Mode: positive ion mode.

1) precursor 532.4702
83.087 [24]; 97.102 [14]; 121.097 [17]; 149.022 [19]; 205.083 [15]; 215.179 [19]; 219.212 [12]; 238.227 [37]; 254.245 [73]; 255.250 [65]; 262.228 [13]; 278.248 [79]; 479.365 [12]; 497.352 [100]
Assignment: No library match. No confident formula. Low-mass fragments fit 97.102 C7H13+, 83.087 C6H11+. Retention 491 s.

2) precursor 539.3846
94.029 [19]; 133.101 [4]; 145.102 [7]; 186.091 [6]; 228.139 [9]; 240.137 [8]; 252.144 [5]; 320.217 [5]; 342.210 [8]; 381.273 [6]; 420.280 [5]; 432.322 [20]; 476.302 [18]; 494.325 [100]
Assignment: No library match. Formula candidates: C33H51N2O4+, score 0.24. Losses from the precursor: C2H7N to 494.325. Low-mass fragments fit 145.102 C11H13+. Retention 518 s.

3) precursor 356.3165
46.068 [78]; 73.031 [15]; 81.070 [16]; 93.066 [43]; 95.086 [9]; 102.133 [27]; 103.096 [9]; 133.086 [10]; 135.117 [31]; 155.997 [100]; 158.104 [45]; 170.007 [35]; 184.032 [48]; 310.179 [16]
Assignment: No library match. No confident formula. Low-mass fragments fit 135.117 C10H15+, 95.086 C7H11+. Retention 493 s.

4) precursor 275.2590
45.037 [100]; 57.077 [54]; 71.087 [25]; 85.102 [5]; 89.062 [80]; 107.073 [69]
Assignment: Best ion formula, uncertain: C16H35O3+. Much of the strong signal is not assigned to this ion. Retention 494 s.

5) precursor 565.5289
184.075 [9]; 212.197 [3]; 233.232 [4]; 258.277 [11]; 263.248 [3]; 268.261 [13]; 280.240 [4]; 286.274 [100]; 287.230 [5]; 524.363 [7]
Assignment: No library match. Formula candidates: C35H69N2O3+, score 0.50. Retention 501 s.

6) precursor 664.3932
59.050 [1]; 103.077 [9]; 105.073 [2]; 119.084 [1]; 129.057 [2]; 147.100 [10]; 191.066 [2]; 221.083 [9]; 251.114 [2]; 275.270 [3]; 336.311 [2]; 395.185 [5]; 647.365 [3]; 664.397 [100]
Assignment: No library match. Formula candidates: C36H55N3NaO7+, score 0.08. Losses from the precursor: NH3 to 647.365. Low-mass fragments fit 103.077 C5H11O2+, 59.050 C3H7O+. Retention 485 s.

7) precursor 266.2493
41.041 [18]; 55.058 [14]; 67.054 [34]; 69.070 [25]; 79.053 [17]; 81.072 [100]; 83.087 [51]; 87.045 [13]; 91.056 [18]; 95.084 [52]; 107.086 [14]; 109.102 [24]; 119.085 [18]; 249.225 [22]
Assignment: Best ion formula, uncertain: C17H32NO+. Retention 486 s.

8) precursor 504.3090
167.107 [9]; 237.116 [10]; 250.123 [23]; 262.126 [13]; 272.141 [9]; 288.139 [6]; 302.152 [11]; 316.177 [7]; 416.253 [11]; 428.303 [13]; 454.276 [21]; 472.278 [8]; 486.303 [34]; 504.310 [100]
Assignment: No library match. No confident formula. Losses from the precursor: H2O to 486.303. Retention 506 s.

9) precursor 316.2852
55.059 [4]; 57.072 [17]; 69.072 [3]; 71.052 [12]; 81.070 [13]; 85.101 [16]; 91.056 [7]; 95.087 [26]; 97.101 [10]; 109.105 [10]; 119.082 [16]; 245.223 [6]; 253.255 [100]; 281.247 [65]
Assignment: C18H38NO3+; most likely C18H34O3 as [M+NH4]+. No structure assigned. (p = 0.78). Retention 517 s.
Peak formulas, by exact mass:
- 81.070 C6H9+
- 85.101 C6H13+
- 95.087 C7H11+
- 97.101 C7H13+
- 253.255 C17H33O+ (loss of CH5NO2)
- 281.247 C18H33O2+ (loss of H2O + NH3)

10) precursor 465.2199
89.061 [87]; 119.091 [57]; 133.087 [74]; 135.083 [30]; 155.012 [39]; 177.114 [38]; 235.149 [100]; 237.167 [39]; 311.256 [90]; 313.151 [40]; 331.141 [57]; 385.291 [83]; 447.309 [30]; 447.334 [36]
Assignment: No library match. No confident formula. Low-mass fragments fit 89.061 C4H9O2+. Often a marker: 89.061 (polyethylene glycol unit); isomers are possible. Retention 474 s.

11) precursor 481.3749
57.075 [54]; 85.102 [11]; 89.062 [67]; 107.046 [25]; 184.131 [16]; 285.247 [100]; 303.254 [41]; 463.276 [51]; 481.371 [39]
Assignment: Composition C25H53O8+; not identified further. Another ion of the same compound would help confirm this. Retention 458 s.

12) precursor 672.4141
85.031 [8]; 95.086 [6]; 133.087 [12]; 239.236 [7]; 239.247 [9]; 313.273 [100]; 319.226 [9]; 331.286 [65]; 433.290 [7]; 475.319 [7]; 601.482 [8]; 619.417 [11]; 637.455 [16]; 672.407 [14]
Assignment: Best ion formula, uncertain: C31H62NO14+. (p = 0.57). Retention 482 s.
Peak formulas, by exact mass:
- 95.086 C7H11+
- 133.087 C6H13O3+
- 239.236 C16H31O+
- 313.273 C19H37O3+
- 319.226 C20H31O3+
- 331.286 C19H39O4+

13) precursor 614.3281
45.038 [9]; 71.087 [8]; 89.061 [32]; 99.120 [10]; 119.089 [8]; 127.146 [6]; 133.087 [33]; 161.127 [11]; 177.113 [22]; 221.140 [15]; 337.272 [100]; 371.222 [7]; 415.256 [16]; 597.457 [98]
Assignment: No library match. No confident formula. Low-mass fragments fit 89.061 C4H9O2+, 71.087 C5H11+. Often a marker: 89.061 (polyethylene glycol unit); isomers are possible. Retention 470 s.

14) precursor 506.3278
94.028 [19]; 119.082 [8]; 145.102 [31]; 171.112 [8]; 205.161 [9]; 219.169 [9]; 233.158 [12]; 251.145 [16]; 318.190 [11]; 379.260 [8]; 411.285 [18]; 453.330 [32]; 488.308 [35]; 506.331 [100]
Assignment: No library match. No confident formula. Low-mass fragments fit 145.102 C11H13+. Retention 475 s.

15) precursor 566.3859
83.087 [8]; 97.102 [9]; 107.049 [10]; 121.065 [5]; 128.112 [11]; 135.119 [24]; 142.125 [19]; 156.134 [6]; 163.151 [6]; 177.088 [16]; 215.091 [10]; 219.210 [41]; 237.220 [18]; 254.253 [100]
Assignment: Best ion formula, uncertain: C28H57NO8P+. This scan alone may not settle the call. Retention 491 s.

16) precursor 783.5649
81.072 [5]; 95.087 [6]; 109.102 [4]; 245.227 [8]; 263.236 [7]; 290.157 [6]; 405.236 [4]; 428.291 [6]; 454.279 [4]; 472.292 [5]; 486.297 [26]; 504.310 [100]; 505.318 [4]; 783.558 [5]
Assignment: Best ion formula, uncertain: C43H80N2O8P+. (p = 0.57). Retention 507 s.
Peak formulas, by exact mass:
- 95.087 C7H11+
- 245.227 C18H29+
- 290.157 C20H20NO+
- 428.291 C23H43NO4P+
- 486.297 C25H45NO6P+
- 504.310 C25H47NO7P+
- 783.558 precursor

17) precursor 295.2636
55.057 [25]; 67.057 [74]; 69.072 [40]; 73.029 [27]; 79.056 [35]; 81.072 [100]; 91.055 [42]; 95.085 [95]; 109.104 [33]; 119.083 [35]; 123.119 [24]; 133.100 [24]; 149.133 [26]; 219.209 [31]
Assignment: Composition C19H35O2+; not identified further. Much of the strong signal is not assigned to this ion. Retention 494 s.

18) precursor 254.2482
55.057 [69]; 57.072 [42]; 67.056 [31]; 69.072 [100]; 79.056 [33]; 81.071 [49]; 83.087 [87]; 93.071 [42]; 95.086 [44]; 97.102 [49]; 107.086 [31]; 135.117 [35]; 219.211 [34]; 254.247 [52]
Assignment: Composition C16H32NO+; not identified further. (p = 1.00). Retention 489 s.
Peak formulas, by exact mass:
- 79.056 C6H7+ (loss of C10H25NO)
- 81.071 C6H9+ (loss of C10H23NO)
- 83.087 C6H11+ (loss of C10H21NO)
- 93.071 C7H9+ (loss of C9H23NO)
- 95.086 C7H11+ (loss of C9H21NO)
- 97.102 C7H13+ (loss of C9H19NO)
- 107.086 C8H11+ (loss of C8H21NO)
- 135.117 C10H15+ (loss of C6H17NO)
- 219.211 C16H27+ (loss of H2O + NH3)
- 254.247 precursor

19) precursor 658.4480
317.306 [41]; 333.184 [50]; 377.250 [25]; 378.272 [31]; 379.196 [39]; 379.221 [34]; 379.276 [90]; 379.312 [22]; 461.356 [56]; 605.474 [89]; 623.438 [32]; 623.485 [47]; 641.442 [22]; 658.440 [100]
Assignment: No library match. No confident formula. Retention 513 s.

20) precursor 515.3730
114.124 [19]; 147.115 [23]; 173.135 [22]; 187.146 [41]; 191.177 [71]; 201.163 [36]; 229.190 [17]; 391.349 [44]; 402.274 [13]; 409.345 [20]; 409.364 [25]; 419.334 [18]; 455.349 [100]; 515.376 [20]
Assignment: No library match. No confident formula. Retention 476 s.

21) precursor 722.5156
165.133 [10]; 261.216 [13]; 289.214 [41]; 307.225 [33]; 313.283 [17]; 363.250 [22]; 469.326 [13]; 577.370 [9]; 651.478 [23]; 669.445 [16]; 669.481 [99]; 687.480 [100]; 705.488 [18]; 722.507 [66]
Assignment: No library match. No confident formula. Losses from the precursor: NH3 to 705.488, H2O + NH3 to 687.480. Retention 491 s.

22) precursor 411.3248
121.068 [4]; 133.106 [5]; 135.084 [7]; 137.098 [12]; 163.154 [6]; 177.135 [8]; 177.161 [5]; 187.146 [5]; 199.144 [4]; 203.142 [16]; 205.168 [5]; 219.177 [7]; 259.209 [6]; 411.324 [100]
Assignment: Best ion formula, uncertain: C28H43O2+. Retention 469 s.

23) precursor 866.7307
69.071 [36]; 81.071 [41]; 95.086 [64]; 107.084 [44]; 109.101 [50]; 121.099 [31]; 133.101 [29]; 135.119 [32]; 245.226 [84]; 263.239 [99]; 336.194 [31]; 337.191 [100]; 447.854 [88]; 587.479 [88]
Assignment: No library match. No confident formula. Low-mass fragments fit 95.086 C7H11+, 81.071 C6H9+, 69.071 C5H9+. Retention 502 s.

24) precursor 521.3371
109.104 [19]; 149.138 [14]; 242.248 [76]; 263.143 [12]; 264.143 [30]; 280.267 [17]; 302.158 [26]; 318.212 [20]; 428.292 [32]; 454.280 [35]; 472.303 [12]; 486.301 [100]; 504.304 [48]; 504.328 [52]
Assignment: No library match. No confident formula. Losses from the precursor: H2O + NH3 to 486.301. Retention 507 s.

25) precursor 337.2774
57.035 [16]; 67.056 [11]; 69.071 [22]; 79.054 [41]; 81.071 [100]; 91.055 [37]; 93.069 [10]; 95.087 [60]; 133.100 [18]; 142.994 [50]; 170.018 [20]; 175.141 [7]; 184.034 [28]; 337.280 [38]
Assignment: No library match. No confident formula. Low-mass fragments fit 95.087 C7H11+, 91.055 C7H7+, 81.071 C6H9+, 69.071 C5H9+, 57.035 C3H5O+. Often a marker: 91.055 (benzyl or tropylium); isomers are possible. Retention 505 s.

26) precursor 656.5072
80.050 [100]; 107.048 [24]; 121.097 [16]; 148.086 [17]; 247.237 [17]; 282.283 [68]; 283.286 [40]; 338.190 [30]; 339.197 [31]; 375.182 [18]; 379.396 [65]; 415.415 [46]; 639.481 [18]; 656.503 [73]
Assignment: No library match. No confident formula. Losses from the precursor: NH3 to 639.481. Low-mass fragments fit 80.050 C5H6N+. Retention 533 s.

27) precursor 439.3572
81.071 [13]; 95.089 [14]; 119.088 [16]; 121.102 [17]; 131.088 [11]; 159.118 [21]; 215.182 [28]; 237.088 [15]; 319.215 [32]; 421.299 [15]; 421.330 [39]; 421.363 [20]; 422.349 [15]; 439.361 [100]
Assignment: Best ion formula, uncertain: C30H47O2+. Retention 463 s.

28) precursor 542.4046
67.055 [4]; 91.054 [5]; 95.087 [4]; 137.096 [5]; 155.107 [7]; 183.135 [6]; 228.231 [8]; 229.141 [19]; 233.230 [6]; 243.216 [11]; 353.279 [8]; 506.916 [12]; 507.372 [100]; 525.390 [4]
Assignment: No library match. No confident formula. Losses from the precursor: H2O + NH3 to 507.372. Low-mass fragments fit 91.054 C7H7+. Retention 481 s.

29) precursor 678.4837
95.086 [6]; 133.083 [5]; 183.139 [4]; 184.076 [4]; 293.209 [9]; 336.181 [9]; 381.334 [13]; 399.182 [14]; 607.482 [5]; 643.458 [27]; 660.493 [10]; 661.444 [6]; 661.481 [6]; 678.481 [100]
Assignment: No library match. No confident formula. Low-mass fragments fit 95.086 C7H11+. Retention 512 s.

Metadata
Source given for the study: unidentified soil organisms
MS platform: TripleTOF 5600
Study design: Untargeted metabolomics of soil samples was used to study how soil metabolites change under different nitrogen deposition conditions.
Material: soil
Method: positive mode, TripleTOF 5600
Data set: Nitrogen deposition soil samples
Keywords: untargeted soil metabolomics
Repository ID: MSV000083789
